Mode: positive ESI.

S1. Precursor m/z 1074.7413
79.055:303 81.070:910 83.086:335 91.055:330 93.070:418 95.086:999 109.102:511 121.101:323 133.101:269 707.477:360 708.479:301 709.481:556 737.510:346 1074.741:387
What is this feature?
By mass alone: 133.101 C10H13+, 121.101 C9H13+, 109.102 C8H13+, 95.086 C7H11+, 93.070 C7H9+, 91.055 C7H7+, 83.086 C6H11+, 81.070 C6H9+, 79.055 C6H7+. Possible markers: 91.055 (benzyl or tropylium). RT 11.7 min.

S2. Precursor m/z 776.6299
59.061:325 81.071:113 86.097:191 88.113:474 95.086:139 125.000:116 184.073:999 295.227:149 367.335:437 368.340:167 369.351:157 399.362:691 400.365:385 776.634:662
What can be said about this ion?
By mass alone: 95.086 C7H11+, 88.113 C5H14N+, 86.097 C5H12N+, 81.071 C6H9+, 59.061 C2H7N2+. RT 11.7 min.

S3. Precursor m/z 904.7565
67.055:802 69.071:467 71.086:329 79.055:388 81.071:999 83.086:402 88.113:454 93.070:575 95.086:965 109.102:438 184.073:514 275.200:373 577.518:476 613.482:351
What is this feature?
By mass alone: 109.102 C8H13+, 95.086 C7H11+, 93.070 C7H9+, 88.113 C5H14N+, 83.086 C6H11+, 81.071 C6H9+, 79.055 C6H7+, 71.086 C5H11+, 69.071 C5H9+, 67.055 C5H7+. RT 11.7 min.

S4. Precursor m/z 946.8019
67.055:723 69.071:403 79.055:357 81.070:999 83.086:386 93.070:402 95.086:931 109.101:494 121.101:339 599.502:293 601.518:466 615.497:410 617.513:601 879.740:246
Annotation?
Ion formula probably C58H108NO8+. RT 11.7 min.
Peak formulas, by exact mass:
67.055: C5H7+
69.071: C5H9+
79.055: C6H7+
81.070: C6H9+
83.086: C6H11+
93.070: C7H9+
95.086: C7H11+
109.101: C8H13+
121.101: C9H13+
599.502: C39H67O4+
601.518: C39H69O4+
615.497: C39H67O5+
617.513: C39H69O5+
879.740: C57H99O6+ (loss of CH9NO2)

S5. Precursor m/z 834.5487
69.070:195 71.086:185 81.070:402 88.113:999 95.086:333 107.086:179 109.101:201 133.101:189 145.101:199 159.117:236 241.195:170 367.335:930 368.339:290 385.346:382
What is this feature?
By mass alone: 145.101 C11H13+, 133.101 C10H13+, 109.101 C8H13+, 107.086 C8H11+, 95.086 C7H11+, 88.113 C5H14N+, 81.070 C6H9+, 71.086 C5H11+, 69.070 C5H9+. RT 11.7 min.

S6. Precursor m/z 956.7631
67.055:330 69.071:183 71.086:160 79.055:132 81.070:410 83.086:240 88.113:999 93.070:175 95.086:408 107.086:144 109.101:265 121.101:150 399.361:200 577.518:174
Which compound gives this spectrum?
Ion formula probably C57H107KNO7+. Another ion of the same compound would help confirm this. Estimated probability 0.68. RT 11.7 min.
Peak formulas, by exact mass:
67.055: C5H7+
69.071: C5H9+
71.086: C5H11+
79.055: C6H7+
81.070: C6H9+
83.086: C6H11+
88.113: C5H14N+
93.070: C7H9+
95.086: C7H11+
107.086: C8H11+
109.101: C8H13+
121.101: C9H13+
399.361: C28H47O+
577.518: C37H69O4+

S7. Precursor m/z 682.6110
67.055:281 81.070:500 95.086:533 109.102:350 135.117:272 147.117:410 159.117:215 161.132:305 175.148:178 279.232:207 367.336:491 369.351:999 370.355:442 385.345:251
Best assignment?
Probably CE 18:2;O, C45H76O3, as [M+NH4]+. Estimated probability 0.82. RT 11.9 min.
Peak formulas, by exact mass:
67.055: C5H7+
81.070: C6H9+
95.086: C7H11+
109.102: C8H13+
135.117: C10H15+
147.117: C11H15+
159.117: C12H15+
161.132: C12H17+
175.148: C13H19+
279.232: C18H31O2+
367.336: C27H43+
369.351: C27H45+
385.345: C27H45O+

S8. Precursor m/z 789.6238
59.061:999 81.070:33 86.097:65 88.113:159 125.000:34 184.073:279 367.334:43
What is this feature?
By mass alone: 88.113 C5H14N+, 86.097 C5H12N+, 59.061 C2H7N2+. RT 11.9 min.

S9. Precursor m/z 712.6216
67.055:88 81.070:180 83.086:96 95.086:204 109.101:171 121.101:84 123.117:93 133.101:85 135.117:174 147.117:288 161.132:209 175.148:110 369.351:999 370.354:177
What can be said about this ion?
Tentatively CCCCCCCCC=CCCCCCCCC(=O)OC(=O)OC1CCC2(C)C(=CCC3C2CCC2(C)C(C(C)CCCC(C)C)CCC32)C1 or a related isomer (C46H78O4, [M+NH4]+). Estimated probability 0.52. RT 11.9 min.
Peak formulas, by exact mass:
67.055: C5H7+
81.070: C6H9+
83.086: C6H11+
95.086: C7H11+
109.101: C8H13+
121.101: C9H13+
123.117: C9H15+
133.101: C10H13+
135.117: C10H15+
147.117: C11H15+
161.132: C12H17+
175.148: C13H19+
369.351: C27H45+

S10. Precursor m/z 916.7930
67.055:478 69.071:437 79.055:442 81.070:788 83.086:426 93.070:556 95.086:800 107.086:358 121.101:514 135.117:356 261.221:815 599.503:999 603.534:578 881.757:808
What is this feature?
Ion formula probably C57H106NO7+. Estimated probability 0.86. RT 11.9 min.
Peak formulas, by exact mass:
67.055: C5H7+
69.071: C5H9+
79.055: C6H7+
81.070: C6H9+
83.086: C6H11+
93.070: C7H9+
95.086: C7H11+
107.086: C8H11+
121.101: C9H13+
135.117: C10H15+
261.221: C18H29O+
599.503: C39H67O4+
603.534: C39H71O4+
881.757: C57H101O6+ (loss of H2O + NH3)

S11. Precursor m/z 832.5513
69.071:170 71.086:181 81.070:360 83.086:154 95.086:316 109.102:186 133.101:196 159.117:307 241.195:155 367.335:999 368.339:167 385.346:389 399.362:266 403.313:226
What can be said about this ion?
By mass alone: 133.101 C10H13+, 109.102 C8H13+, 95.086 C7H11+, 83.086 C6H11+, 81.070 C6H9+, 71.086 C5H11+, 69.071 C5H9+. RT 11.9 min.

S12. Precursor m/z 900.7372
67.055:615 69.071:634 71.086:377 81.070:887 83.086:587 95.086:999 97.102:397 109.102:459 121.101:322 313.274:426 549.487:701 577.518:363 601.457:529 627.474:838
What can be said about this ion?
By mass alone: 121.101 C9H13+, 109.102 C8H13+, 97.102 C7H13+, 95.086 C7H11+, 83.086 C6H11+, 81.070 C6H9+, 71.086 C5H11+, 69.071 C5H9+, 67.055 C5H7+. RT 11.9 min.

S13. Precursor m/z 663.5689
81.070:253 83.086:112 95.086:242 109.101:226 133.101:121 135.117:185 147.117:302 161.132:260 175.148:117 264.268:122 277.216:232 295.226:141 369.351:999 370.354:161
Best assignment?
C45H75O3+; most likely C45H74O3 as [M+H]+. No structure assigned. Estimated probability 0.95. RT 12.0 min.
Peak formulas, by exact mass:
81.070: C6H9+
83.086: C6H11+
95.086: C7H11+
109.101: C8H13+
133.101: C10H13+
135.117: C10H15+
147.117: C11H15+
161.132: C12H17+
175.148: C13H19+
277.216: C18H29O2+
295.226: C18H31O3+
369.351: C27H45+

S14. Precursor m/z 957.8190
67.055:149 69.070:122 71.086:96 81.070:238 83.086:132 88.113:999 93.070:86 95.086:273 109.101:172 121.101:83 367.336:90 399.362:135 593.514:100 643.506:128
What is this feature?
Ion formula probably C59H109N2O7+. Another ion of the same compound would help confirm this. Estimated probability 0.69. RT 12.0 min.
Peak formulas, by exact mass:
67.055: C5H7+
69.070: C5H9+
71.086: C5H11+
81.070: C6H9+
83.086: C6H11+
88.113: C5H14N+
93.070: C7H9+
95.086: C7H11+
109.101: C8H13+
121.101: C9H13+
643.506: C39H67N2O5+

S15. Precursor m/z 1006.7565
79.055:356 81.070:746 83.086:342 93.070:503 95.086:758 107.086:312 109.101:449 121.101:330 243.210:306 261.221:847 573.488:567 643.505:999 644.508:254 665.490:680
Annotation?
By mass alone: 121.101 C9H13+, 109.101 C8H13+, 107.086 C8H11+, 95.086 C7H11+, 93.070 C7H9+, 83.086 C6H11+, 81.070 C6H9+, 79.055 C6H7+. RT 12.0 min.

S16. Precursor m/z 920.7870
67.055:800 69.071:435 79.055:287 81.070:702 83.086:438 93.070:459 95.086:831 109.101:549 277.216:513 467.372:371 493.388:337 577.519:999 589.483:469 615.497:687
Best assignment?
Ion formula probably C56H106NO8+. RT 12.0 min.
Peak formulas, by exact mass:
67.055: C5H7+
69.071: C5H9+
79.055: C6H7+
81.070: C6H9+
83.086: C6H11+
93.070: C7H9+
95.086: C7H11+
109.101: C8H13+
277.216: C18H29O2+
577.519: C37H69O4+
589.483: C37H65O5+

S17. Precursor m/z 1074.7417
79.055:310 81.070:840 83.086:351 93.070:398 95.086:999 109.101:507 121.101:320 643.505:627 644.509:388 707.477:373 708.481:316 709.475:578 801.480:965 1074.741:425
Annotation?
By mass alone: 121.101 C9H13+, 109.101 C8H13+, 95.086 C7H11+, 93.070 C7H9+, 83.086 C6H11+, 81.070 C6H9+, 79.055 C6H7+. RT 12.0 min.

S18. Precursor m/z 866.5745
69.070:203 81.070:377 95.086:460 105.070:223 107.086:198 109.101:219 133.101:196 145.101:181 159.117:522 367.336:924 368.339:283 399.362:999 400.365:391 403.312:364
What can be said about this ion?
By mass alone: 145.101 C11H13+, 133.101 C10H13+, 109.101 C8H13+, 107.086 C8H11+, 105.070 C8H9+, 95.086 C7H11+, 81.070 C6H9+, 69.070 C5H9+. RT 12.0 min.

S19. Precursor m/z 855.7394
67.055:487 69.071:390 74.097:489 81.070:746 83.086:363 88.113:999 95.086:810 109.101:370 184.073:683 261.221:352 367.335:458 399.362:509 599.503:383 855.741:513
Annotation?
By mass alone: 109.101 C8H13+, 95.086 C7H11+, 88.113 C5H14N+, 83.086 C6H11+, 81.070 C6H9+, 74.097 C4H12N+, 69.071 C5H9+, 67.055 C5H7+. RT 12.0 min.

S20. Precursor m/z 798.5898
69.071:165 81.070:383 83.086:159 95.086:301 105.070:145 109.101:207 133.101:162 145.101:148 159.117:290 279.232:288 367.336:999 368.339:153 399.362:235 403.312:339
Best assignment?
By mass alone: 159.117 C12H15+, 145.101 C11H13+, 133.101 C10H13+, 109.101 C8H13+, 105.070 C8H9+, 95.086 C7H11+, 83.086 C6H11+, 81.070 C6H9+, 69.071 C5H9+. RT 12.0 min.

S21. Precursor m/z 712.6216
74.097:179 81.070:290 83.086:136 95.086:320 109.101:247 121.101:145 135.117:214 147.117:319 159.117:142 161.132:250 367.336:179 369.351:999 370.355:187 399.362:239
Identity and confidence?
Tentatively CCCCCCCCC=CCCCCCCCC(=O)OC(=O)OC1CCC2(C)C(=CCC3C2CCC2(C)C(C(C)CCCC(C)C)CCC32)C1 or a related isomer (C46H78O4, [M+NH4]+). Estimated probability 0.52. RT 12.0 min.
Peak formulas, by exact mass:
81.070: C6H9+
83.086: C6H11+
95.086: C7H11+
109.101: C8H13+
121.101: C9H13+
135.117: C10H15+
147.117: C11H15+
159.117: C12H15+
161.132: C12H17+
367.336: C27H43+
369.351: C27H45+
399.362: C28H47O+

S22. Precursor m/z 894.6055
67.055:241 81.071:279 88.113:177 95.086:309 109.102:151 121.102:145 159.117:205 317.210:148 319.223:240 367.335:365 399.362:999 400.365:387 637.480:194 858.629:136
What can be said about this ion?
Mass differences fit HCl to 858.629. By mass alone: 121.102 C9H13+, 109.102 C8H13+, 95.086 C7H11+, 88.113 C5H14N+, 81.071 C6H9+, 67.055 C5H7+. RT 12.0 min.

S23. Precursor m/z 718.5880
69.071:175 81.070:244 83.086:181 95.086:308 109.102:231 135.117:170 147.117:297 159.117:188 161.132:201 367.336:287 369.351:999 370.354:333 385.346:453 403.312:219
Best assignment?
Ion formula probably C45H81ClNO3+. Estimated probability 0.53. RT 12.1 min.
Peak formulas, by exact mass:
69.071: C5H9+
81.070: C6H9+
83.086: C6H11+
95.086: C7H11+
109.102: C8H13+
135.117: C10H15+
147.117: C11H15+
159.117: C12H15+
161.132: C12H17+
367.336: C27H43+
369.351: C27H45+
385.346: C27H45O+
403.312: C27H44Cl+

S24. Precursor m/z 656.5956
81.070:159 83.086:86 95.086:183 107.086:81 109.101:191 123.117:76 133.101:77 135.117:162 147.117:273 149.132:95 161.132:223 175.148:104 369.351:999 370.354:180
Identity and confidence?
Tentative formulas, best first: C43H78NO3+ (94% of fragment height). Under C43H78NO3+: fragments: 369.351 C27H45+, 175.148 C13H19+, 161.132 C12H17+, 149.132 C11H17+, 147.117 C11H15+, 135.117 C10H15+, 133.101 C10H13+, 123.117 C9H15+, 109.101 C8H13+, 107.086 C8H11+, 95.086 C7H11+, 83.086 C6H11+, 81.070 C6H9+. RT 12.1 min.

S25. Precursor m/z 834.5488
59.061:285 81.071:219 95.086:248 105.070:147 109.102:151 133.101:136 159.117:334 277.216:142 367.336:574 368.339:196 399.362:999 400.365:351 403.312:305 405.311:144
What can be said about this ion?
By mass alone: 159.117 C12H15+, 133.101 C10H13+, 109.102 C8H13+, 105.070 C8H9+, 95.086 C7H11+, 81.071 C6H9+, 59.061 C2H7N2+. RT 12.1 min.

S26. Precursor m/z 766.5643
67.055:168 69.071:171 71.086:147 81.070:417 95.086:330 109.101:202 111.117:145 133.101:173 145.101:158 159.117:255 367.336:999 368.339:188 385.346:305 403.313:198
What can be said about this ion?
By mass alone: 159.117 C12H15+, 145.101 C11H13+, 133.101 C10H13+, 111.117 C8H15+, 109.101 C8H13+, 95.086 C7H11+, 81.070 C6H9+, 71.086 C5H11+, 69.071 C5H9+, 67.055 C5H7+. RT 12.1 min.

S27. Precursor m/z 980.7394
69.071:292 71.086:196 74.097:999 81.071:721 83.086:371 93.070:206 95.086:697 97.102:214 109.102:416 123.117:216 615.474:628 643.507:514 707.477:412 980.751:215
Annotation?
By mass alone: 123.117 C9H15+, 109.102 C8H13+, 97.102 C7H13+, 95.086 C7H11+, 93.070 C7H9+, 83.086 C6H11+, 81.071 C6H9+, 74.097 C4H12N+, 71.086 C5H11+, 69.071 C5H9+. RT 12.1 min.

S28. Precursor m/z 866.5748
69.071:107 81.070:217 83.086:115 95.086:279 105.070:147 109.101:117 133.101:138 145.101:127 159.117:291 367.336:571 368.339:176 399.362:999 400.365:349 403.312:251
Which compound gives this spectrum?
By mass alone: 159.117 C12H15+, 145.101 C11H13+, 133.101 C10H13+, 109.101 C8H13+, 105.070 C8H9+, 95.086 C7H11+, 83.086 C6H11+, 81.070 C6H9+, 69.071 C5H9+. RT 12.2 min.

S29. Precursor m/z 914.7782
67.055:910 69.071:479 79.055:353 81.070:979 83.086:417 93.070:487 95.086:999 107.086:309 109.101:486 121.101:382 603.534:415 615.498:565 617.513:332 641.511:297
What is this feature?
C57H104NO7+; most likely C57H100O7 as [M+NH4]+. No structure assigned. Estimated probability 0.92. RT 12.2 min.
Peak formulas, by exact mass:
67.055: C5H7+
69.071: C5H9+
79.055: C6H7+
81.070: C6H9+
83.086: C6H11+
93.070: C7H9+
95.086: C7H11+
107.086: C8H11+
109.101: C8H13+
121.101: C9H13+
603.534: C39H71O4+
615.498: C39H67O5+
617.513: C39H69O5+
641.511: C41H69O5+

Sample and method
Species: Homo sapiens
Material: plasma
Extract: chloroform/methanol (2:1)
Data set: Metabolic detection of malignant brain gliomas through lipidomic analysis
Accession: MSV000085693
